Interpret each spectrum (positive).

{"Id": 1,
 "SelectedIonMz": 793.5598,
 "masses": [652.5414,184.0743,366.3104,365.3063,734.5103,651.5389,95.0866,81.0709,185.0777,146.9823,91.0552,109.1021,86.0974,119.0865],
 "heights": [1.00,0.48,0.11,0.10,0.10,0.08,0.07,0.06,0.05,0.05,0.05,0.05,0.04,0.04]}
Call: The ion is C45H79NO8P+. What was isolated is the M+1 isotope of that ion. Elutes at 587 s. Collision energy 25.

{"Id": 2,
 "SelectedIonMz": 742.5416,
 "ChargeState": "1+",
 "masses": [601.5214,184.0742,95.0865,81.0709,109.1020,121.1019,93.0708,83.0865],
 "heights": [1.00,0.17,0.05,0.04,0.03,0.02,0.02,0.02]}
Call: The ion is C41H77NO8P+. Elutes at 591 s. Collision energy 25.

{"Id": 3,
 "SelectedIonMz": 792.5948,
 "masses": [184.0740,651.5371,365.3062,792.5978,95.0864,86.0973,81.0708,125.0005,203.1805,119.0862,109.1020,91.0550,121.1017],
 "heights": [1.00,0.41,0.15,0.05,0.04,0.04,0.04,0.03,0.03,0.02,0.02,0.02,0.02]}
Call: C46H83NO7P+; most likely C46H82NO7P as [M+H]+. No structure assigned. Class: Glycerophospholipids. The spectrum may be mixed. Elutes at 579 s. Collision energy 25.
Peak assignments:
  86.0973: C5H12N+
  95.0864: C7H11+
  184.0740: C5H15NO4P+
  651.5371: C36H76O7P+
  792.5978: C46H83NO7P+ (precursor)

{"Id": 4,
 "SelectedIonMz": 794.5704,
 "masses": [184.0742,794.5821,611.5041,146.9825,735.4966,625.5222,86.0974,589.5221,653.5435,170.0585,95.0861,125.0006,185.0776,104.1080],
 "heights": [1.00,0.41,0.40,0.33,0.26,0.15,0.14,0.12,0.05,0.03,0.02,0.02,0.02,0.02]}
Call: Ion formula probably C43H82NNaO8P+. Elutes at 583 s. Collision energy 25.
Peak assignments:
  86.0974: C5H12N+
  146.9825: C2H5NaO4P+
  794.5821: C43H82NNaO8P+ (precursor)

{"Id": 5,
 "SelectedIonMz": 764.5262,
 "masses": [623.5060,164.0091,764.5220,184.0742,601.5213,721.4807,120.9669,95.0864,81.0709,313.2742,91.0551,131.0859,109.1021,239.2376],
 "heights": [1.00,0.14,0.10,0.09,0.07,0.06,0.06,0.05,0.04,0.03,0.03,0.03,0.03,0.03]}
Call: The ion is C43H75NO8P+. A better scan would help confirm this. Elutes at 594 s. Collision energy 25.

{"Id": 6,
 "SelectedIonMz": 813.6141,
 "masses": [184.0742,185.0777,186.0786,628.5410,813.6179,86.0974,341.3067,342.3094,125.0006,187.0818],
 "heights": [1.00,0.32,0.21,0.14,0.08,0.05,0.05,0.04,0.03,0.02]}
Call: Ion formula probably C45H86N2O8P+. Elutes at 583 s. Collision energy 25.
Peak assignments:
  86.0974: C5H12N+
  184.0742: C5H15NO4P+
  341.3067: C21H41O3+
  813.6179: C45H86N2O8P+ (precursor)

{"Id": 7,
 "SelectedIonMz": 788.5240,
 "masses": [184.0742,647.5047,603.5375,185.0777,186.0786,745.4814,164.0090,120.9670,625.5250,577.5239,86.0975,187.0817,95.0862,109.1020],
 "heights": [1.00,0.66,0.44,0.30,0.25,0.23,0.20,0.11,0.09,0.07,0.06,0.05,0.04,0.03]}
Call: Ion formula probably C43H76NNaO8P+. Elutes at 594 s. Collision energy 25.
Peak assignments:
  86.0975: C5H12N+
  95.0862: C7H11+
  164.0090: C2H8NNaO4P+
  625.5250: C41H69O4+
  745.4814: C41H71NaO8P+

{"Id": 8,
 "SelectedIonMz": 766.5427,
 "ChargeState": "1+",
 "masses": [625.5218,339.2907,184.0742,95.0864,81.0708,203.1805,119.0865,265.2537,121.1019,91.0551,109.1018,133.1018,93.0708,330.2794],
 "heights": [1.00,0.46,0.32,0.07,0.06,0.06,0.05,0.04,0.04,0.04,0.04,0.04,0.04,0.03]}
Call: The ion is C43H77NO8P+. Elutes at 579 s. Collision energy 25.

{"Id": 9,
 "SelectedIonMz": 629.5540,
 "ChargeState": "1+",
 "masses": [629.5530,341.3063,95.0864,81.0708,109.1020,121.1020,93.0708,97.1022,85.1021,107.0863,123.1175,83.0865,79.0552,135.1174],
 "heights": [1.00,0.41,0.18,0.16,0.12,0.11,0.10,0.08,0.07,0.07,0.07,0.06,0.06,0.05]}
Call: The ion is C41H73O4+. Class: Glycerolipids. A better scan would help confirm this. Elutes at 579 s. Collision energy 25.
Peak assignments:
  79.0552: C6H7+
  81.0708: C6H9+
  83.0865: C6H11+
  85.1021: C6H13+
  93.0708: C7H9+
  95.0864: C7H11+
  97.1022: C7H13+
  107.0863: C8H11+
  109.1020: C8H13+
  121.1020: C9H13+
  123.1175: C9H15+
  135.1174: C10H15+
  629.5530: C41H73O4+ (precursor)

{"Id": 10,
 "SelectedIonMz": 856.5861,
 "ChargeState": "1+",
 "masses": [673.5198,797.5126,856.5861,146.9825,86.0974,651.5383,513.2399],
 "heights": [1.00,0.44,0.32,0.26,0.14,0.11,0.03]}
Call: Tentatively the lipid PC 40:6 (C48H84NO8P, [M+Na]+). Elutes at 593 s. Collision energy 25.
Peak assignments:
  86.0974: C5H12N+
  146.9825: C2H5NaO4P+
  856.5861: C48H84NNaO8P+ (precursor)

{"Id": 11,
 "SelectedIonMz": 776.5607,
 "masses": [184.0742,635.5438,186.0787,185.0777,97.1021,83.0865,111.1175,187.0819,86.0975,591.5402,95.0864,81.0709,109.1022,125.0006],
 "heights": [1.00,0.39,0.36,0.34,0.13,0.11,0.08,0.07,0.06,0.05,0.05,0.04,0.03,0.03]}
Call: Ion formula probably C45H79NO7P+. A better scan would help confirm this. Elutes at 593 s. Collision energy 25.
Peak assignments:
  83.0865: C6H11+
  86.0975: C5H12N+
  95.0864: C7H11+
  97.1021: C7H13+
  111.1175: C8H15+
  184.0742: C5H15NO4P+
  186.0787: C8H12NO4+
  591.5402: C38H71O4+

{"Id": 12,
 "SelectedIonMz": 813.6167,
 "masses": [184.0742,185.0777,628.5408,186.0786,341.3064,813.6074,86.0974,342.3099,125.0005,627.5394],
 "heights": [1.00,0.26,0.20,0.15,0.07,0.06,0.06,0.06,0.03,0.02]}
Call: Ion formula probably C45H86N2O8P+. Elutes at 590 s. Collision energy 25.
Peak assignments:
  86.0974: C5H12N+
  184.0742: C5H15NO4P+

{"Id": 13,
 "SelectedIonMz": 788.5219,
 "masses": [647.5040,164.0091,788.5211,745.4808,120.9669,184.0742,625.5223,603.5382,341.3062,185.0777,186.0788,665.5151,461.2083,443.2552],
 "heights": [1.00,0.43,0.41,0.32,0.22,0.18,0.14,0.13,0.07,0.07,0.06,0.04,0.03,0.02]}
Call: Ion formula probably C43H76NNaO8P+. Elutes at 586 s. Collision energy 25.

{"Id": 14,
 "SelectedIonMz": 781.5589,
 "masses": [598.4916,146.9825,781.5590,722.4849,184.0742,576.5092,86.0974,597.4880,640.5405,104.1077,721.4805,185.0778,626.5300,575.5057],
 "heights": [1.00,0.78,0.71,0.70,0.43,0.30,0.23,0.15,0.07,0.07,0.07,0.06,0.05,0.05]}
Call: The ion is C44H79NO8P+. What was isolated is the M+1 isotope of that ion. Elutes at 588 s. Collision energy 25.

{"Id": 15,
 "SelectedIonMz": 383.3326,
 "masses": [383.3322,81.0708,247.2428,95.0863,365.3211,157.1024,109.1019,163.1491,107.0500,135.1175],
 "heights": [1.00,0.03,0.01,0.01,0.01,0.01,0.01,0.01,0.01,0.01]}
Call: Tentatively 3,5-cholestadien-7-one, CC(C)CCCC(C)C1CCC2C3C(=O)C=C4C=CCCC4(C)C3CCC12C (C27H42O, [M+H]+). Elutes at 596 s. Collision energy 25.
Candidates, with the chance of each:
  3,5-cholestadien-7-one, CC(C)CCCC(C)C1CCC2C3C(=O)C=C4C=CCCC4(C)C3CCC12C as [M+H]+ (0.51)
  CC(C)CCCC(C)C1CCC2C3=CC=C4CC(=O)CCC4(C)C3CCC21C as [M+H]+ (0.13)
  7-Oxocholesterol, CC(C)CCCC(C)C1CCC2C3C(=O)C=C4CC(O)CCC4(C)C3CCC12C as [M+H-H2O]+ (0.04)
  CC(C)CCCC(C)C1CCC2C3C(C=O)=C4C=CCCC4(C)C3CCC12C as [M+H]+ (0.04)
  not listed (0.28)
Peak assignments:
  81.0708: C6H9+
  95.0863: C7H11+
  107.0500: C7H7O+
  109.1019: C8H13+
  135.1175: C10H15+
  157.1024: C12H13+
  163.1491: C12H19+
  383.3322: C27H43O+ (precursor)

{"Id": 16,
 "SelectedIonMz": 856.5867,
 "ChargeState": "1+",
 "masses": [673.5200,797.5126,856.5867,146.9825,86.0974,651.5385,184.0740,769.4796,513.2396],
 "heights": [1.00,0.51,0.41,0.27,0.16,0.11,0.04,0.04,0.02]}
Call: Tentatively the lipid PC 40:6 (C48H84NO8P, [M+Na]+). Elutes at 586 s. Collision energy 25.
Peak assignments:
  86.0974: C5H12N+
  146.9825: C2H5NaO4P+
  856.5867: C48H84NNaO8P+ (precursor)

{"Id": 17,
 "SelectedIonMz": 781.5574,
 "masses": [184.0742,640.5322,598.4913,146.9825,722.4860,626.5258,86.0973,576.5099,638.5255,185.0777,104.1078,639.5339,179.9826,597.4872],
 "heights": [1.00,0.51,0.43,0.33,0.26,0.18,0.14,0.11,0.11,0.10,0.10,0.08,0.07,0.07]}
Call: The ion is C44H79NO8P+. What was isolated is the M+1 isotope of that ion. Elutes at 580 s. Collision energy 25.

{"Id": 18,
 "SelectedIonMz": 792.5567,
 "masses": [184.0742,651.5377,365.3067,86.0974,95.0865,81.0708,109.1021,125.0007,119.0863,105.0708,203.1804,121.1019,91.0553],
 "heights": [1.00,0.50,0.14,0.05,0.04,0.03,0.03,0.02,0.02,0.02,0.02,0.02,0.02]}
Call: Ion formula probably C45H79NO8P+. Class: Glycerophospholipids. Elutes at 583 s. Collision energy 25.
Peak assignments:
  86.0974: C5H12N+
  95.0865: C7H11+
  184.0742: C5H15NO4P+
  365.3067: C23H41O3+

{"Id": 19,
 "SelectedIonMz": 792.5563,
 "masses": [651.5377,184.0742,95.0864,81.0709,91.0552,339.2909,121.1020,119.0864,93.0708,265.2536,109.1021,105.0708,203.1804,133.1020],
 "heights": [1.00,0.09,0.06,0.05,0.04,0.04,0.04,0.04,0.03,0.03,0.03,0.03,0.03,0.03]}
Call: The ion is C45H79NO8P+. Elutes at 594 s. Collision energy 25.

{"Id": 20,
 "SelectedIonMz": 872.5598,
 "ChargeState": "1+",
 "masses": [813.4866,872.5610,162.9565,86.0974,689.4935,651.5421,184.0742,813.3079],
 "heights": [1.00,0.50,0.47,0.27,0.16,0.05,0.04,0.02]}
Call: Ion formula probably C48H84KNO8P+. Another ion of the same compound would help confirm this. Elutes at 593 s. Collision energy 25.

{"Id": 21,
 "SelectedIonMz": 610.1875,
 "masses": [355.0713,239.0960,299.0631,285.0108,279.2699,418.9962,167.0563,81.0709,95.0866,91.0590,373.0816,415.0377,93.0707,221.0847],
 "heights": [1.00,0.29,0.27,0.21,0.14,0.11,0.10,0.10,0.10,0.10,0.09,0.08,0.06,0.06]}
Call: Reads as siloxane background ion. A better scan would help confirm this. Elutes at 597 s. Collision energy 25.

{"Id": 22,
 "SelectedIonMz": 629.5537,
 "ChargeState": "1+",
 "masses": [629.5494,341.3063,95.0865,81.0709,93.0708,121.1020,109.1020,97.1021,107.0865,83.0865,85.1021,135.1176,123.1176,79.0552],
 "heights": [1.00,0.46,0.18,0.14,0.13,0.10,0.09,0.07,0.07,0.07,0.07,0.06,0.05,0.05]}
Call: Low-mass fragments fit 135.1176 C10H15+, 123.1176 C9H15+, 121.1020 C9H13+, 109.1020 C8H13+, 107.0865 C8H11+, 97.1021 C7H13+, 95.0865 C7H11+, 93.0708 C7H9+, 85.1021 C6H13+, 83.0865 C6H11+, 81.0709 C6H9+, 79.0552 C6H7+. Formula: undetermined. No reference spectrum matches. Elutes at 598 s. Collision energy 25.

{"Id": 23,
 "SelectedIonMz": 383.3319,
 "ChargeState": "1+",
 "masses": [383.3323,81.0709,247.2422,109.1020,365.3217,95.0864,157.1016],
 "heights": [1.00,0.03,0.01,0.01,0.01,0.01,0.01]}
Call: Tentatively 3,5-cholestadien-7-one, CC(C)CCCC(C)C1CCC2C3C(=O)C=C4C=CCCC4(C)C3CCC12C (C27H42O, [M+H]+). Elutes at 581 s. Collision energy 25.
Candidates, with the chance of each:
  3,5-cholestadien-7-one, CC(C)CCCC(C)C1CCC2C3C(=O)C=C4C=CCCC4(C)C3CCC12C as [M+H]+ (0.51)
  CC(C)CCCC(C)C1CCC2C3=CC=C4CC(=O)CCC4(C)C3CCC21C as [M+H]+ (0.13)
  7-Oxocholesterol, CC(C)CCCC(C)C1CCC2C3C(=O)C=C4CC(O)CCC4(C)C3CCC12C as [M+H-H2O]+ (0.04)
  CC(C)CCCC(C)C1CCC2C3C(C=O)=C4C=CCCC4(C)C3CCC12C as [M+H]+ (0.04)
  not listed (0.28)
Peak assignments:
  81.0709: C6H9+
  95.0864: C7H11+
  109.1020: C8H13+
  157.1016: C12H13+
  383.3323: C27H43O+ (precursor)

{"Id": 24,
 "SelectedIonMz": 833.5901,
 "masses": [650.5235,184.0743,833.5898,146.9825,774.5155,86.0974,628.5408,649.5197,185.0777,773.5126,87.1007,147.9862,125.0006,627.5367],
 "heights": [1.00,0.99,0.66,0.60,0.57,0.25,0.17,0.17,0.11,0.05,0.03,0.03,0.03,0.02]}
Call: The ion is C46H84NNaO8P+. What was isolated is the M+1 isotope of that ion. Elutes at 586 s. Collision energy 25.

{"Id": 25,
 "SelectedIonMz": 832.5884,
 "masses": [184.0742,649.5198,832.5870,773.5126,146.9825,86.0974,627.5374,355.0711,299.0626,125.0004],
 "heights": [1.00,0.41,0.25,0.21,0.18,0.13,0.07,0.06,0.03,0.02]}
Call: Ion formula probably C46H84NNaO8P+. Class: Glycerophospholipids. Elutes at 594 s. Collision energy 25.
Peak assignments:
  86.0974: C5H12N+
  146.9825: C2H5NaO4P+
  773.5126: C43H75NaO8P+
  832.5870: C46H84NNaO8P+ (precursor)

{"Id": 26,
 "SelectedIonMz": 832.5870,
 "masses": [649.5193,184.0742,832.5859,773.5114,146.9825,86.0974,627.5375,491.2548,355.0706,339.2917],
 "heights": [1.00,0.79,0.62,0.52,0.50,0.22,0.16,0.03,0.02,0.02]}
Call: The ion is C46H84NNaO8P+. Class: Glycerophospholipids. Elutes at 586 s. Collision energy 25.
Peak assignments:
  86.0974: C5H12N+
  146.9825: C2H5NaO4P+
  832.5859: C46H84NNaO8P+ (precursor)

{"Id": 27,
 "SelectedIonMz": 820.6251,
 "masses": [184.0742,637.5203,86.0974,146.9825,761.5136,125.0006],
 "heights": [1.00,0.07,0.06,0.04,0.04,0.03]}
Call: C48H87NO7P+; most likely C48H86NO7P as [M+H]+. No structure assigned. Elutes at 597 s. Collision energy 25.
Peak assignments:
  86.0974: C5H12N+
  184.0742: C5H15NO4P+
  637.5203: C35H74O7P+

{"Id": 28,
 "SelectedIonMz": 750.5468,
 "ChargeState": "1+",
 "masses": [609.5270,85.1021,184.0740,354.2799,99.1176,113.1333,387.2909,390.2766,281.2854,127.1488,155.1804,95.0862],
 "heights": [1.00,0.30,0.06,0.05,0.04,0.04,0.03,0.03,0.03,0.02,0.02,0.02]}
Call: The ion is C43H77NO7P+. Elutes at 589 s. Collision energy 25.

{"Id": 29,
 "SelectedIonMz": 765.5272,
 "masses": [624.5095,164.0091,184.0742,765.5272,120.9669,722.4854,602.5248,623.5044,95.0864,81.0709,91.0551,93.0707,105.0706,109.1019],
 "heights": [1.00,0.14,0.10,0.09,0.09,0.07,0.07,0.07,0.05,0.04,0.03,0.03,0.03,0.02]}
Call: The ion is C43H75NO8P+. What was isolated is the M+1 isotope of that ion. Elutes at 593 s. Collision energy 25.

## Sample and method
Instrument: Thermo Q Exactive Plus Orbitrap
Sample metadata: method: positive mode, reversed phase C18; run type: pooled QC; chromatography: Reversed phase; ACQUITY UPLC CSH C18 (100 x 2.1mm,1.7um); material: Liver
Title: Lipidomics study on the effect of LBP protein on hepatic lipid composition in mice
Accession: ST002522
